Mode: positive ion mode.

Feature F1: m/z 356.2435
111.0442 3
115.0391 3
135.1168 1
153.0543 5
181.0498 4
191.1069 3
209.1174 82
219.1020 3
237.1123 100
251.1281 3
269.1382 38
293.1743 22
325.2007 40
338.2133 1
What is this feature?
Best ion formula, uncertain: C19H34NO5+. This ion alone may not settle the call. It comes off at 5.1 min.
Assigned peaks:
m/z 153.0543 C8H9O3+
m/z 181.0498 C9H9O4+
m/z 209.1174 C12H17O3+
m/z 269.1382 C14H21O5+ (loss of C5H13N)
m/z 293.1743 C17H25O4+ (loss of C2H9NO)
m/z 325.2007 C18H29O5+ (loss of CH5N)

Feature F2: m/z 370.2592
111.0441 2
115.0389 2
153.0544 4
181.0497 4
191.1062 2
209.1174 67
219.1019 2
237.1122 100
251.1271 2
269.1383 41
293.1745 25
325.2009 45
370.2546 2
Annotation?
Best ion formula, uncertain: C20H36NO5+. It comes off at 5.1 min.
Assigned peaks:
m/z 209.1174 C12H17O3+
m/z 269.1383 C14H21O5+
m/z 293.1745 C17H25O4+ (loss of C3H11NO)
m/z 325.2009 C18H29O5+ (loss of C2H7N)

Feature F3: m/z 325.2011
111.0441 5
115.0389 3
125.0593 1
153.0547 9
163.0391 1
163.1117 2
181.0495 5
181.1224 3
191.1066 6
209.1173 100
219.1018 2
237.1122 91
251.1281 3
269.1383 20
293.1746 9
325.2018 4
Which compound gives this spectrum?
C18H29O5+; most likely C18H28O5 as [M+H]+. No structure assigned. It comes off at 5.1 min.
Assigned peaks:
m/z 111.0441 C6H7O2+
m/z 153.0547 C8H9O3+
m/z 181.0495 C9H9O4+
m/z 191.1066 C12H15O2+
m/z 209.1173 C12H17O3+
m/z 237.1122 C13H17O4+ (loss of C5H12O)
m/z 269.1383 C14H21O5+ (loss of C4H8)
m/z 293.1746 C17H25O4+ (loss of CH4O)
m/z 325.2018 C18H29O5+ precursor

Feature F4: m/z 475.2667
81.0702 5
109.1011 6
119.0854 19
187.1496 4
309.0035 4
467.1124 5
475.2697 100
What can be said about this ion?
Best ion formula, uncertain: C25H40NaO7+. This ion alone may not settle the call. It comes off at 5.1 min.
Assigned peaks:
m/z 81.0702 C6H9+
m/z 109.1011 C8H13+
m/z 119.0854 C9H11+
m/z 475.2697 C25H40NaO7+ precursor

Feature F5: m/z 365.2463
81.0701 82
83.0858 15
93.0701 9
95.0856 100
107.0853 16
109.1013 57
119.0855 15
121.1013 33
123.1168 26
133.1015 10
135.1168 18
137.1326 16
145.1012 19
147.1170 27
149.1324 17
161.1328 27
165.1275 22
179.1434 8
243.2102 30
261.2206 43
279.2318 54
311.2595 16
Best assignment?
Tentative formulas, best first: C18H38O5P+ (91% of fragment height). Low-mass fragments fit 165.1275 C11H17O+, 161.1328 C12H17+, 149.1324 C11H17+, 147.1170 C11H15+, 145.1012 C11H13+, 137.1326 C10H17+, 135.1168 C10H15+, 133.1015 C10H13+, 123.1168 C9H15+, 121.1013 C9H13+, 119.0855 C9H11+, 109.1013 C8H13+, 107.0853 C8H11+, 95.0856 C7H11+, 93.0701 C7H9+, 83.0858 C6H11+, 81.0701 C6H9+. It comes off at 5.1 min.

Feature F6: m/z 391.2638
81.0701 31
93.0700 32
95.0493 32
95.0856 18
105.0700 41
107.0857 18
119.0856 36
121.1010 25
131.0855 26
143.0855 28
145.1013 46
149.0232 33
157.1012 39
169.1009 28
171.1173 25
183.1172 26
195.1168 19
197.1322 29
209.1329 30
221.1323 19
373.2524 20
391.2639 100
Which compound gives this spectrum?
Best ion formula, uncertain: C27H35O2+. It comes off at 5.2 min.
Assigned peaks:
m/z 81.0701 C6H9+
m/z 93.0700 C7H9+
m/z 95.0493 C6H7O+
m/z 95.0856 C7H11+
m/z 105.0700 C8H9+
m/z 107.0857 C8H11+
m/z 119.0856 C9H11+
m/z 121.1010 C9H13+
m/z 131.0855 C10H11+
m/z 143.0855 C11H11+
m/z 145.1013 C11H13+
m/z 157.1012 C12H13+
m/z 169.1009 C13H13+
m/z 171.1173 C13H15+
m/z 183.1172 C14H15+
m/z 195.1168 C15H15+
m/z 197.1322 C15H17+
m/z 209.1329 C16H17+
m/z 221.1323 C17H17+
m/z 373.2524 C27H33O+ (loss of H2O)
m/z 391.2639 C27H35O2+ precursor

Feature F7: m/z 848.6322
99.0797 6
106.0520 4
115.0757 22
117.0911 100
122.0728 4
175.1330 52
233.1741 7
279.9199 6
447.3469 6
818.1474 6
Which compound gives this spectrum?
[M+NH4]+ of C42H86O15, probably CC(O)COC(C)COC(C)COC(C)COC(C)COC(C)COC(C)COC(C)COC(C)COC(C)COC(C)COC(C)COC(C)COC(C)CO. It comes off at 5.2 min.
Assigned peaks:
m/z 99.0797 C6H11O+
m/z 115.0757 C6H11O2+
m/z 117.0911 C6H13O2+
m/z 175.1330 C9H19O3+
m/z 233.1741 C12H25O4+
m/z 447.3469 C28H47O4+
Possible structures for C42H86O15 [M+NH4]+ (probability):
CC(O)COC(C)COC(C)COC(C)COC(C)COC(C)COC(C)COC(C)COC(C)COC(C)COC(C)COC(C)COC(C)COC(C)CO, p=77%
something else, p=23%

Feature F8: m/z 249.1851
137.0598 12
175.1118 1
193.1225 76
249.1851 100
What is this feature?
[M+H]+ of C16H24O2, probably 3',5'-Bis(tert-butyl)-4'-hydroxyacetophenone, CC(=O)c1cc(C(C)(C)C)c(O)c(C(C)(C)C)c1. It comes off at 5.2 min.
Assigned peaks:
m/z 137.0598 C8H9O2+
m/z 193.1225 C12H17O2+ (piece *c1cc(C(C)=O)cc(C(C)(C)C)c1O)
m/z 249.1851 C16H25O2+ precursor
Possible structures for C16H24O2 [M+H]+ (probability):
3',5'-Bis(tert-butyl)-4'-hydroxyacetophenone, CC(=O)c1cc(C(C)(C)C)c(O)c(C(C)(C)C)c1, p=86%
1-(3,5-dibutyl-4-hydroxyphenyl)ethanone, CCCCc1cc(C(C)=O)cc(CCCC)c1O, p=4%
something else, p=10%

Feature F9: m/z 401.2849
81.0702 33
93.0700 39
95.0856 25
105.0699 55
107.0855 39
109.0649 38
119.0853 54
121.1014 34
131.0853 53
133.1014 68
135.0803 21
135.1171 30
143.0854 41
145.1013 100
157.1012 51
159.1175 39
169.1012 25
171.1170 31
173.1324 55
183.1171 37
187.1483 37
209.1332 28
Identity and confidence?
Tentative formulas, best first: C29H37O+ (100% of fragment height). Under C29H37O+: fragment formulas: 209.1332 C16H17+, 187.1483 C14H19+, 183.1171 C14H15+, 173.1324 C13H17+, 171.1170 C13H15+, 169.1012 C13H13+, 159.1175 C12H15+, 157.1012 C12H13+, 145.1013 C11H13+, 143.0854 C11H11+, 135.1171 C10H15+, 135.0803 C9H11O+, 133.1014 C10H13+, 131.0853 C10H11+, 121.1014 C9H13+, 119.0853 C9H11+, 109.0649 C7H9O+, 107.0855 C8H11+, 105.0699 C8H9+, 95.0856 C7H11+, 93.0700 C7H9+, 81.0702 C6H9+. It comes off at 5.2 min.

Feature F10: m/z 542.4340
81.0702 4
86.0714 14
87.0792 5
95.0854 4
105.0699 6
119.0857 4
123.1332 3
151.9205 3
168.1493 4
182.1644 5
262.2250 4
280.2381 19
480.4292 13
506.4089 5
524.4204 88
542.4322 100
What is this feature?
Low-mass fragments fit 168.1493 C9H18N3+, 105.0699 C8H9+, 86.0714 C3H8N3+, 81.0702 C6H9+. It comes off at 5.2 min.

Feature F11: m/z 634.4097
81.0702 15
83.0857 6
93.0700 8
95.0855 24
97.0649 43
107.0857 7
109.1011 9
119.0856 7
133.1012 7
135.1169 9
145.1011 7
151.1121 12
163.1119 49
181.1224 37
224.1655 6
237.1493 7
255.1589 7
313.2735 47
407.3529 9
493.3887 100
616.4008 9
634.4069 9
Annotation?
Best ion formula, uncertain: C32H61NO9P+. It comes off at 5.3 min.
Assigned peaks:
m/z 81.0702 C6H9+
m/z 83.0857 C6H11+
m/z 93.0700 C7H9+
m/z 95.0855 C7H11+
m/z 97.0649 C6H9O+
m/z 107.0857 C8H11+
m/z 109.1011 C8H13+
m/z 119.0856 C9H11+
m/z 133.1012 C10H13+
m/z 135.1169 C10H15+
m/z 145.1011 C11H13+
m/z 151.1121 C10H15O+
m/z 163.1119 C11H15O+
m/z 181.1224 C11H17O2+
m/z 224.1655 C13H22NO2+
m/z 237.1493 C14H21O3+
m/z 255.1589 C14H23O4+
m/z 313.2735 C19H37O3+
m/z 407.3529 C26H47O3+
m/z 493.3887 C30H53O5+
m/z 634.4069 C32H61NO9P+ precursor

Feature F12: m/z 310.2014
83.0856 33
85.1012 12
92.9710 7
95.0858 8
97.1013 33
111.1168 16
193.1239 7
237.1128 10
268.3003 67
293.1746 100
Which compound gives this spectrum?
Best ion formula, uncertain: C17H28NO4+. It comes off at 5.3 min.
Assigned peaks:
m/z 83.0856 C6H11+
m/z 85.1012 C6H13+
m/z 95.0858 C7H11+
m/z 97.1013 C7H13+
m/z 111.1168 C8H15+
m/z 237.1128 C13H17O4+ (loss of C4H11N)
m/z 293.1746 C17H25O4+ (loss of NH3)

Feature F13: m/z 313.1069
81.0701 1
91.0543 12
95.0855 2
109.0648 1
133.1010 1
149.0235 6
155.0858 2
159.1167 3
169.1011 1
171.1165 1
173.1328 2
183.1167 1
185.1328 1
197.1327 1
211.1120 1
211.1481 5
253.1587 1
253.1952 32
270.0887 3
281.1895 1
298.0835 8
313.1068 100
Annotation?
C18H17O5+; most likely C18H16O5 as [M+H]+. No structure assigned. It comes off at 5.3 min.

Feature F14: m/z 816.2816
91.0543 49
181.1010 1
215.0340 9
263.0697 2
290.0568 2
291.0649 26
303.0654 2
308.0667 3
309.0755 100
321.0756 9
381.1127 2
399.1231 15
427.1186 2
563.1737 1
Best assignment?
Best ion formula, uncertain: C50H42NO10+. It comes off at 5.3 min.
Assigned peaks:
m/z 91.0543 C7H7+
m/z 215.0340 C12H7O4+
m/z 291.0649 C18H11O4+
m/z 309.0755 C18H13O5+
m/z 321.0756 C19H13O5+
m/z 399.1231 C25H19O5+
Possible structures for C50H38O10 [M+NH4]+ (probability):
O=C(Cc1ccccc1)Oc1c(OC(=O)Cc2ccccc2)c(-c2ccc(O)cc2)c(OC(=O)Cc2ccccc2)c(OC(=O)Cc2ccccc2)c1-c1ccc(O)cc1, p=45%
something else, p=55%

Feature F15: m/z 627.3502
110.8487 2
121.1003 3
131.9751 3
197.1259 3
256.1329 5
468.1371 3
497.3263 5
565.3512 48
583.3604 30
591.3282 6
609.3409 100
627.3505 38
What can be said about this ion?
Losses from the precursor: H2O to 609.3409, CO2 to 583.3604. It comes off at 5.3 min.

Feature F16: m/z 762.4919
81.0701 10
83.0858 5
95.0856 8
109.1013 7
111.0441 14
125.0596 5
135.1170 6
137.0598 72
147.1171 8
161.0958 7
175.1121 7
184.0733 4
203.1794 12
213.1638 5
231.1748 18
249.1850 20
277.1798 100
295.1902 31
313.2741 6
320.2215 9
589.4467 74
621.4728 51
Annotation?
Losses from the precursor: C2H8NO4P to 621.4728. Low-mass fragments fit 147.1171 C11H15+, 135.1170 C10H15+, 125.0596 C7H9O2+, 111.0441 C6H7O2+, 109.1013 C8H13+, 95.0856 C7H11+, 81.0701 C6H9+. It comes off at 5.3 min.

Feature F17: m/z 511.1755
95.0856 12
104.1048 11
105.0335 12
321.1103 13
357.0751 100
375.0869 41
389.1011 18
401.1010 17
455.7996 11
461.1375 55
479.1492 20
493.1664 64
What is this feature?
C31H27O7+; most likely C31H26O7 as [M+H]+. No structure assigned. It comes off at 5.3 min.
Assigned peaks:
m/z 95.0856 C7H11+
m/z 105.0335 C7H5O+
m/z 357.0751 C22H13O5+
m/z 375.0869 C22H15O6+
m/z 389.1011 C23H17O6+
m/z 401.1010 C24H17O6+
m/z 461.1375 C30H21O5+ (loss of CH6O2)
m/z 479.1492 C30H23O6+ (loss of CH4O)
m/z 493.1664 C31H25O6+ (loss of H2O)

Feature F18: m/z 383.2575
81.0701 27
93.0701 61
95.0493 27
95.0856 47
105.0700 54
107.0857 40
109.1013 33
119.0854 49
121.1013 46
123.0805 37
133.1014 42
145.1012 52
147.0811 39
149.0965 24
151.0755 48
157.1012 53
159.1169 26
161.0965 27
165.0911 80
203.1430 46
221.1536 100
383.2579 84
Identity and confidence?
C25H35O3+; most likely C25H34O3 as [M+H]+. No structure assigned. It comes off at 5.3 min.
Assigned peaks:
m/z 81.0701 C6H9+
m/z 93.0701 C7H9+
m/z 95.0493 C6H7O+
m/z 95.0856 C7H11+
m/z 105.0700 C8H9+
m/z 107.0857 C8H11+
m/z 109.1013 C8H13+
m/z 119.0854 C9H11+
m/z 121.1013 C9H13+
m/z 123.0805 C8H11O+
m/z 133.1014 C10H13+
m/z 145.1012 C11H13+
m/z 147.0811 C10H11O+
m/z 149.0965 C10H13O+
m/z 151.0755 C9H11O2+
m/z 157.1012 C12H13+
m/z 159.1169 C12H15+
m/z 161.0965 C11H13O+
m/z 165.0911 C10H13O2+
m/z 203.1430 C14H19O+
m/z 221.1536 C14H21O2+
m/z 383.2579 C25H35O3+ precursor
Possible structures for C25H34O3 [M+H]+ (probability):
5,6-epoxy-3-hydroxy-5,6-dihydro-12'-apo-beta-caroten-12'-al, CC(C=O)=CC=CC=C(C)C=CC=C(C)C=CC12OC1(C)CC(O)CC2(C)C, p=25%
CC(C=O)=CC=CC=C(C)C=CC=C(C)C=C=C1C(C)(C)CC(O)CC1(C)O, p=4%
CC(C=CC=C(C)C=CC1=C(C)C(=O)C(O)CC1(C)C)=CC=CC=C(C)CO (in silico), p=3%
something else, p=68%

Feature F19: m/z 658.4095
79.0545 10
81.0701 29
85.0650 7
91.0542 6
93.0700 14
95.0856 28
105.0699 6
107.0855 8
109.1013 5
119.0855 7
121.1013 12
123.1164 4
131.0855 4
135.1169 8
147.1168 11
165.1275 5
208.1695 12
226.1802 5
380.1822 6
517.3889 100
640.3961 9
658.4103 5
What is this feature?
Best ion formula, uncertain: C34H61NO9P+. It comes off at 5.4 min.
Assigned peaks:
m/z 79.0545 C6H7+
m/z 81.0701 C6H9+
m/z 85.0650 C5H9O+
m/z 91.0542 C7H7+
m/z 93.0700 C7H9+
m/z 95.0856 C7H11+
m/z 105.0699 C8H9+
m/z 107.0855 C8H11+
m/z 109.1013 C8H13+
m/z 119.0855 C9H11+
m/z 121.1013 C9H13+
m/z 123.1164 C9H15+
m/z 135.1169 C10H15+
m/z 147.1168 C11H15+
m/z 165.1275 C11H17O+
m/z 208.1695 C13H22NO+
m/z 226.1802 C13H24NO2+
m/z 380.1822 C16H31NO7P+
m/z 517.3889 C32H53O5+
m/z 640.3961 C34H59NO8P+ (loss of H2O)
m/z 658.4103 C34H61NO9P+ precursor

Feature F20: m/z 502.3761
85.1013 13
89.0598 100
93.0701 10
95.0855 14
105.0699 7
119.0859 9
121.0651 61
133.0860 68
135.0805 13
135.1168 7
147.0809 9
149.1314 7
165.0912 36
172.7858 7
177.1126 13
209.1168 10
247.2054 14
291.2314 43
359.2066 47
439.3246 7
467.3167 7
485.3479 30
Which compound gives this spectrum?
Tentatively CCCCCCCCCc1ccc(OCCOCCOCCOCCOCCOCCO)cc1 or a related isomer (C27H48O7, [M+NH4]+). It comes off at 5.4 min.
Assigned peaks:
m/z 85.1013 C6H13+
m/z 93.0701 C7H9+
m/z 95.0855 C7H11+
m/z 105.0699 C8H9+
m/z 119.0859 C9H11+
m/z 121.0651 C8H9O+
m/z 135.0805 C9H11O+
m/z 135.1168 C10H15+
m/z 147.0809 C10H11O+
m/z 165.0912 C10H13O2+
m/z 209.1168 C12H17O3+
m/z 247.2054 C17H27O+
m/z 359.2066 C18H31O7+
m/z 485.3479 C27H49O7+ (loss of NH3)
Possible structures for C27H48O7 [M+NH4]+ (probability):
CCCCCCC(C)(C)c1ccc(OCCOCCOCCOCCOCCOCCO)cc1, p=21%
CCCCCCCCCc1ccc(OCCOCCOCCOCCOCCOCCO)cc1, p=14%
something else, p=65%

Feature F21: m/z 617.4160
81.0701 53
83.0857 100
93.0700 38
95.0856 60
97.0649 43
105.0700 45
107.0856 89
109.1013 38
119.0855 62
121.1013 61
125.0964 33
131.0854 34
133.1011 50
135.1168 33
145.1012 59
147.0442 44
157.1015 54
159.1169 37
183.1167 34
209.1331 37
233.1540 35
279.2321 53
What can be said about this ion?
Tentative formulas, best first: C35H57N2O7+ (100% of fragment height). Low-mass fragments fit 159.1169 C12H15+, 157.1015 C12H13+, 145.1012 C11H13+, 135.1168 C10H15+, 133.1011 C10H13+, 131.0854 C10H11+, 125.0964 C8H13O+, 121.1013 C9H13+, 119.0855 C9H11+, 109.1013 C8H13+, 107.0856 C8H11+, 105.0700 C8H9+, 97.0649 C6H9O+, 95.0856 C7H11+, 93.0700 C7H9+, 83.0857 C6H11+, 81.0701 C6H9+. It comes off at 5.4 min.

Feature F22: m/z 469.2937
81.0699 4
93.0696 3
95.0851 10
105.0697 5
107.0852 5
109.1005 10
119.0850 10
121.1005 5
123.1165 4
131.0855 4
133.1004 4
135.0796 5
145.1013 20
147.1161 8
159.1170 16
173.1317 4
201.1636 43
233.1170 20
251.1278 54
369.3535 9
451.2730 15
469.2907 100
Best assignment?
Tentative formulas, best first: C22H46O8P+ (62% of fragment height). Low-mass fragments fit 159.1170 C12H15+, 145.1013 C11H13+, 131.0855 C10H11+, 123.1165 C9H15+, 107.0852 C8H11+, 105.0697 C8H9+, 95.0851 C7H11+, 93.0696 C7H9+, 81.0699 C6H9+. It comes off at 5.4 min.

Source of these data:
Organism or sample type: Cucumis melo
MS platform: Q Exactive
Treatment: Pseudomonas 1606
Material: leaf 1
Project: bacterized plants
Tags: Bacterized plants
